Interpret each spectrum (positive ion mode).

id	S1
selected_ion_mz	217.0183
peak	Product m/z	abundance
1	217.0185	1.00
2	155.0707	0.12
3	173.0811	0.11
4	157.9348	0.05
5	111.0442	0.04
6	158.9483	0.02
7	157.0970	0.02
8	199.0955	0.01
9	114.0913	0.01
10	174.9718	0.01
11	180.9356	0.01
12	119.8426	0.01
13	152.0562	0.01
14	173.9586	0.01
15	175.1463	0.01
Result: Low-mass fragments fit 111.0442 C6H7O2+. tR 88.5 min.

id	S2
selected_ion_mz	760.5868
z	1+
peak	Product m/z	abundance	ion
1	184.0513	1.00	C12H8O2+•
2	743.5521	0.12
3	742.8825	0.06
Result: Tentative composition C42H83NO8P+. This scan alone may not settle the call. (p = 0.83). tR 88.6 min.

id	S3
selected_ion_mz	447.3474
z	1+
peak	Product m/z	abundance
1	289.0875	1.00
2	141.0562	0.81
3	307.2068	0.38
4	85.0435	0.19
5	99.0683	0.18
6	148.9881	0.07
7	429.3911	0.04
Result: Tentative composition C28H47O4+. This scan alone may not settle the call. Much of the strong signal is not assigned to this ion. tR 88.6 min.

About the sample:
Sample origin: Homo sapiens
Instrument: LTQ Orbitrap Velos
Sample metadata: method: lipidomics, positive mode; treatment: mock infection; material: Calu-3 2B4 cells; time: 12 hours
Title: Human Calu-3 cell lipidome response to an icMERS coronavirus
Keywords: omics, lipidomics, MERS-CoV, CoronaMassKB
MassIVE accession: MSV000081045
